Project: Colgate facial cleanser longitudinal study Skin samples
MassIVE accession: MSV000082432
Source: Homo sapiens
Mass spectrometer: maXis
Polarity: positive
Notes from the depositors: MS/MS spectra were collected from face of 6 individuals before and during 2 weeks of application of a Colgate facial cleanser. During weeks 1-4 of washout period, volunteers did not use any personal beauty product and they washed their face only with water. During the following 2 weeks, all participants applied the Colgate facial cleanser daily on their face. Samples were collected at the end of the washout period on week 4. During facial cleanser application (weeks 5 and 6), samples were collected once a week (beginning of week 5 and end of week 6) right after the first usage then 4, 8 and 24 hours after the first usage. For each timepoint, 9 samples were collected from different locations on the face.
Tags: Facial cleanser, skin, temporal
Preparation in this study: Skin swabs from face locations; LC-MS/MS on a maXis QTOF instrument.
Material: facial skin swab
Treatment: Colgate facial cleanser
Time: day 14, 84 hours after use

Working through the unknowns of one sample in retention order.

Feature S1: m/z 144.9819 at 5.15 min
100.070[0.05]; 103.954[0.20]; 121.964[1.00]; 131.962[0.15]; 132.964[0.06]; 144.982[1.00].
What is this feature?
Best ion formula, uncertain: C5H2N2NaS+. A better scan would help confirm this. Much of the strong signal is not assigned to this ion.

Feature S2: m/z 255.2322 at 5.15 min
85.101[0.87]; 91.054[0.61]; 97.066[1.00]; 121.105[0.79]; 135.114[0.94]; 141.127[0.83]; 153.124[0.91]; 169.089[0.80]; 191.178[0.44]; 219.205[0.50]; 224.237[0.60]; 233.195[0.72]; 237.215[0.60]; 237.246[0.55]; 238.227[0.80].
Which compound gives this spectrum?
C16H31O2+; most likely C16H30O2 as [M+H]+. No structure assigned.

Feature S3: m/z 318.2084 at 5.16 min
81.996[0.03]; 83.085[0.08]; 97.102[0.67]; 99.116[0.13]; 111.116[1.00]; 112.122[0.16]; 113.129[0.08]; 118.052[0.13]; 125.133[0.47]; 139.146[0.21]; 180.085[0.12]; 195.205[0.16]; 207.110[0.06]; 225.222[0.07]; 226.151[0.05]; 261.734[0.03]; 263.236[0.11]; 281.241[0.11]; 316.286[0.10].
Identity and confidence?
Best ion formula, uncertain: C16H32NO3S+. A better scan would help confirm this.
Peak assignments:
  225.222 = C15H29O+ (loss of CH3NO2S)
  125.133 = C9H17+ (loss of C7H15NO3S)
  111.116 = C8H15+
  99.116 = C7H15+
  97.102 = C7H13+
  83.085 = C6H11+

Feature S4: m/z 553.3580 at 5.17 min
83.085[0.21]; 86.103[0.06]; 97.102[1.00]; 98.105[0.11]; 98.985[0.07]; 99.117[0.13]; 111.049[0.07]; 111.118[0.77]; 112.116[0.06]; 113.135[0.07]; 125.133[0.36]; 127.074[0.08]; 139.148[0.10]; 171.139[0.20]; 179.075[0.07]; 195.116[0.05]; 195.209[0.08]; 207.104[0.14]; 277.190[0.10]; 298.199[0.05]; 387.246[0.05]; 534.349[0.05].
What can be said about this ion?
Low-mass fragments fit 139.148 C10H19+, 125.133 C9H17+, 111.118 C8H15+, 99.117 C7H15+, 97.102 C7H13+, 83.085 C6H11+.

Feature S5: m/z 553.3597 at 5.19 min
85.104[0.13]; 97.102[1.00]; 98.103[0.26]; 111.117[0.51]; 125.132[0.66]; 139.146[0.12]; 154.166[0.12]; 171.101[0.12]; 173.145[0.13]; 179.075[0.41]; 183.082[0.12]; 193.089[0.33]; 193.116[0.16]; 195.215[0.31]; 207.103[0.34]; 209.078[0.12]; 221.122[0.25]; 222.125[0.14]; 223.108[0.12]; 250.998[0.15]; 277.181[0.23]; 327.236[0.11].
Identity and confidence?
Low-mass fragments fit 125.132 C9H17+, 111.117 C8H15+, 97.102 C7H13+.

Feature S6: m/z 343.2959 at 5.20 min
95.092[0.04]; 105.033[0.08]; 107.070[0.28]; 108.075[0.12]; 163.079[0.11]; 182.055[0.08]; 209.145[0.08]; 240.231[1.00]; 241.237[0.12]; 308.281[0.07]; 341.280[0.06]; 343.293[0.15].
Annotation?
Best ion formula, uncertain: C19H39N2O3+.
Peak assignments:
  343.293 = C19H39N2O3+ precursor
  240.231 = C15H30NO+ (loss of C4H9NO2)
  107.070 = C4H11O3+
  105.033 = C7H5O+

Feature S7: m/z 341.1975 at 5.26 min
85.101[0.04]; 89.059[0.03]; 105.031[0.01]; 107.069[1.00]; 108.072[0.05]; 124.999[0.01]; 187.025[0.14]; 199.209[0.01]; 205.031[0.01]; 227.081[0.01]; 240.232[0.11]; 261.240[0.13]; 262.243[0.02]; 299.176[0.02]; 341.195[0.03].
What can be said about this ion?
[M+H]+ of C15H32O6S; a weak lead is 2-(2-undecoxyethoxy)ethyl hydrogen sulfate, CCCCCCCCCCCOCCOCCOS(=O)(=O)O or something close to it. Likely class: Organic sulfuric acids and derivatives.
Peak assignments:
  341.195 = C15H33O6S+ precursor
  261.240 = C15H33O3+ (loss of SO3)
  107.069 = C4H11O3+
Chance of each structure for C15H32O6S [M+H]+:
  2-(2-undecoxyethoxy)ethyl hydrogen sulfate, CCCCCCCCCCCOCCOCCOS(=O)(=O)O (0.59)
  something else (0.41)

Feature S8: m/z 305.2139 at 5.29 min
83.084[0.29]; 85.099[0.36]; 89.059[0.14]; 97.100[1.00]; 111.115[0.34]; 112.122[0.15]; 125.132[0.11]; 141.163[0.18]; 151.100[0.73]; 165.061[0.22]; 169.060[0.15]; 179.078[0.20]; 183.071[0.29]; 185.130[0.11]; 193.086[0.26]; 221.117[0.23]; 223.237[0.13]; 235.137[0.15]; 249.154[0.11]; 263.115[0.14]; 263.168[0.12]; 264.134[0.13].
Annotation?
Best ion formula, uncertain: C16H33O3S+. A better scan would help confirm this. Much of the strong signal is not assigned to this ion.

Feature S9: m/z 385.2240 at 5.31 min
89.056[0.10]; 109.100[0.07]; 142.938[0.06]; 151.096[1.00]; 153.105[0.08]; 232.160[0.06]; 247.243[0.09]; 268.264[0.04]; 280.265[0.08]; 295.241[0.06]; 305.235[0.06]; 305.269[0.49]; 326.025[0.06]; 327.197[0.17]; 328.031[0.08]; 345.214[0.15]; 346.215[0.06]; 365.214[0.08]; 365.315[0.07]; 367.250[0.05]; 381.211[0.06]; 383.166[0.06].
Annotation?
[M+H]+ of C17H36O7S; a weak lead is 2-[2-(2-undecoxyethoxy)ethoxy]ethyl hydrogen sulfate, CCCCCCCCCCCOCCOCCOCCOS(=O)(=O)O or something close to it. Likely class: Organic sulfuric acids and derivatives. A better scan would help confirm this.
Peak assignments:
  305.269 = C17H37O4+ (loss of SO3)
  151.096 = C6H15O4+
  109.100 = C8H13+
Chance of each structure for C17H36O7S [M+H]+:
  2-[2-(2-undecoxyethoxy)ethoxy]ethyl hydrogen sulfate, CCCCCCCCCCCOCCOCCOCCOS(=O)(=O)O (0.57)
  something else (0.43)

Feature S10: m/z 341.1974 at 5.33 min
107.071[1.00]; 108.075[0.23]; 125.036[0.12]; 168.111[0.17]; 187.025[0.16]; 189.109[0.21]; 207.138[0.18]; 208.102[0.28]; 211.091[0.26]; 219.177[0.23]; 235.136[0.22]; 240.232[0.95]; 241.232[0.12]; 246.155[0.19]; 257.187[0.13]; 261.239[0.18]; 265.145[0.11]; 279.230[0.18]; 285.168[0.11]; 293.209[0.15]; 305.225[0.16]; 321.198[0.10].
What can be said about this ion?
Best ion formula, uncertain: C15H33O6S+. A better scan would help confirm this. Much of the strong signal is not assigned to this ion.

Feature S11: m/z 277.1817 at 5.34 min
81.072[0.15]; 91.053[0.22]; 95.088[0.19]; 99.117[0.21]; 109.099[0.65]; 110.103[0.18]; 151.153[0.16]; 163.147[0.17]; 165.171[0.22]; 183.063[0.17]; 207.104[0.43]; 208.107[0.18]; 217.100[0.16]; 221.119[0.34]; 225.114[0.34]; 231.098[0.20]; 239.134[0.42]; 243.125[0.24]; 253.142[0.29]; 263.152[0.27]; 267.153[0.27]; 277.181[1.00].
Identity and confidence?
Best ion formula, uncertain: C14H29O3S+. A better scan would help confirm this. Much of the strong signal is not assigned to this ion.

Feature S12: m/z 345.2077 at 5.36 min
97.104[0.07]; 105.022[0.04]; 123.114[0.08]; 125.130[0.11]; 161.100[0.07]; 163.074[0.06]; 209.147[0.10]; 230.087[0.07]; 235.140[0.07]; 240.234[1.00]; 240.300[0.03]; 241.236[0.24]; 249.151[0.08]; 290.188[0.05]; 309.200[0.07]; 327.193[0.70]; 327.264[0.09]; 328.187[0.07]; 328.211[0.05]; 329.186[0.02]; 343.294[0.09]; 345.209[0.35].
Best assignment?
The ion is C21H29O4+. A better scan would help confirm this. Much of the strong signal is not assigned to this ion.

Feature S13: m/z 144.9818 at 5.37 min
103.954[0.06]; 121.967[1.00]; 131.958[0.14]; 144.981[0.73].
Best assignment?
Best ion formula, uncertain: C5H2N2NaS+. A better scan would help confirm this. Much of the strong signal is not assigned to this ion.

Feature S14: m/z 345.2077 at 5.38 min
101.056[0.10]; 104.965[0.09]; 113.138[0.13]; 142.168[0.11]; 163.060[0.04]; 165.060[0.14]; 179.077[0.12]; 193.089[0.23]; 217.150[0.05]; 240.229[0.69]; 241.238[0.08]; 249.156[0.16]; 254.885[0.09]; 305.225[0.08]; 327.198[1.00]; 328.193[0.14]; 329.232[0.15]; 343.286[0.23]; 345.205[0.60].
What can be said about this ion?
The ion is C21H29O4+. A better scan would help confirm this. Much of the strong signal is not assigned to this ion.

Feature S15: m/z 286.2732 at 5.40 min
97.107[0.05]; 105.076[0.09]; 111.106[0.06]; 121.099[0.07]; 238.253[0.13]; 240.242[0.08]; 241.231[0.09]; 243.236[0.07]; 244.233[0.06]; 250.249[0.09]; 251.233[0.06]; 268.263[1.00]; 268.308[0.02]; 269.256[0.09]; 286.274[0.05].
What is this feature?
C17H36NO2+; most likely C17H35NO2 as [M+H]+. No structure assigned. A better scan would help confirm this.
Peak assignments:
  286.274 = C17H36NO2+ precursor
  268.263 = C17H34NO+ (loss of H2O)
  238.253 = C16H32N+ (loss of CH4O2)

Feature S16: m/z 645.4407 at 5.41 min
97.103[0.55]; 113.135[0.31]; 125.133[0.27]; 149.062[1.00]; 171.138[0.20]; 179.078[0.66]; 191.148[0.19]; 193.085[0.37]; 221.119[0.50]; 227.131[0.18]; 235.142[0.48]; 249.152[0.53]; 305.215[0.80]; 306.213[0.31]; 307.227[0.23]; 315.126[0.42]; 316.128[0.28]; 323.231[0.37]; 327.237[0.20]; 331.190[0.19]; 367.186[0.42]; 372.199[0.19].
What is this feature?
The ion is C32H69O8S2+. A better scan would help confirm this.

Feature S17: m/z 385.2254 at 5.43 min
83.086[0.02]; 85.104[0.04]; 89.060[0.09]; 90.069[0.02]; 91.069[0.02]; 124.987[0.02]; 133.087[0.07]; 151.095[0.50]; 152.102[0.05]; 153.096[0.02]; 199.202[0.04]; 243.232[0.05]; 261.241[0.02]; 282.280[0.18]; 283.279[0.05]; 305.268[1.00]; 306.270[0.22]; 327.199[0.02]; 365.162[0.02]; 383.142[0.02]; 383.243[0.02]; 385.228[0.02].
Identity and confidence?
[M+H]+ of C17H36O7S; a weak lead is 2-[2-(2-undecoxyethoxy)ethoxy]ethyl hydrogen sulfate, CCCCCCCCCCCOCCOCCOCCOS(=O)(=O)O or something close to it. Likely class: Organic sulfuric acids and derivatives.
Peak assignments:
  385.228 = C17H37O7S+ precursor
  305.268 = C17H37O4+ (loss of SO3)
  243.232 = C15H31O2+ (loss of C2H6O5S)
  151.095 = C6H15O4+
  89.060 = C4H9O2+
Chance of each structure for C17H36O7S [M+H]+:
  2-[2-(2-undecoxyethoxy)ethoxy]ethyl hydrogen sulfate, CCCCCCCCCCCOCCOCCOCCOS(=O)(=O)O (0.61)
  something else (0.39)

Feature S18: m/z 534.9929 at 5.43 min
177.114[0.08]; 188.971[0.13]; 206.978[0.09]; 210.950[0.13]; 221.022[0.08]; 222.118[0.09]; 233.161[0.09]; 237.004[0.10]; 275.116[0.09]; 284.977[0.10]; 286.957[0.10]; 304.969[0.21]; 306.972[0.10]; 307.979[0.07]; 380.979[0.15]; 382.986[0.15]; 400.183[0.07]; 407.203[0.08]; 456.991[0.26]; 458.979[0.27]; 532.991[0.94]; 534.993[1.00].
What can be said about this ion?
Likely inorganic or metal-containing ion. A better scan would help confirm this.

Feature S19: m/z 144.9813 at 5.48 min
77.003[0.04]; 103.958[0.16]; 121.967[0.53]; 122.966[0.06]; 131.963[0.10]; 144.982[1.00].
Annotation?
Likely inorganic or metal-containing ion.

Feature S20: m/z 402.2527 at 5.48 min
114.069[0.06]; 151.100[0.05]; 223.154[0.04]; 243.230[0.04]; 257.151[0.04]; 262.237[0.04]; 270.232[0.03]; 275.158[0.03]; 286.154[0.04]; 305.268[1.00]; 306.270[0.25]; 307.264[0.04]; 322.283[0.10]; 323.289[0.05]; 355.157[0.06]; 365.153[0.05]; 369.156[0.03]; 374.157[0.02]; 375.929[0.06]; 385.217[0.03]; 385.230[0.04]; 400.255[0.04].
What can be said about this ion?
C17H40NO7S+; most likely C17H36O7S as [M+NH4]+. No structure assigned. A better scan would help confirm this.
Peak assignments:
  305.268 = C17H37O4+ (loss of H3NO3S)
  262.237 = C14H32NO3+ (loss of C3H8O4S)
  243.230 = C15H31O2+ (loss of C2H9NO5S)
  223.154 = C10H23O5+ (loss of C7H17NO2S)
Chance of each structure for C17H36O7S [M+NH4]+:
  2-[2-(2-undecoxyethoxy)ethoxy]ethyl hydrogen sulfate, CCCCCCCCCCCOCCOCCOCCOS(=O)(=O)O (0.34)
  something else (0.66)

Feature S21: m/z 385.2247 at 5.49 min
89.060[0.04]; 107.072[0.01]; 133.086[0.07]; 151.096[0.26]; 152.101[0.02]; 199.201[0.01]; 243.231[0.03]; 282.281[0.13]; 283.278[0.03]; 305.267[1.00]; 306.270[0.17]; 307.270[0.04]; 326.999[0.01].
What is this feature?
[M+H]+ of C17H36O7S; a weak lead is 2-[2-(2-undecoxyethoxy)ethoxy]ethyl hydrogen sulfate, CCCCCCCCCCCOCCOCCOCCOS(=O)(=O)O or something close to it. Likely class: Organic sulfuric acids and derivatives.
Peak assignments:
  305.267 = C17H37O4+ (loss of SO3)
  151.096 = C6H15O4+
  133.086 = C6H13O3+
Chance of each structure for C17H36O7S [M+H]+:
  2-[2-(2-undecoxyethoxy)ethoxy]ethyl hydrogen sulfate, CCCCCCCCCCCOCCOCCOCCOS(=O)(=O)O (0.62)
  something else (0.38)

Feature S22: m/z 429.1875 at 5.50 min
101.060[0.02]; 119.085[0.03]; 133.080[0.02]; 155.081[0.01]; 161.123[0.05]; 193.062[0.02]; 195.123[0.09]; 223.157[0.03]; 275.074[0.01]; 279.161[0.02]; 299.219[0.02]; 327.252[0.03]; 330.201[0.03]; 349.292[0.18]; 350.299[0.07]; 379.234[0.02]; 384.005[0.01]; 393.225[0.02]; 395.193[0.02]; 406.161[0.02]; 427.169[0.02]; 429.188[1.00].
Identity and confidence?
Best ion formula, uncertain: C22H30NaO7+. A better scan would help confirm this.
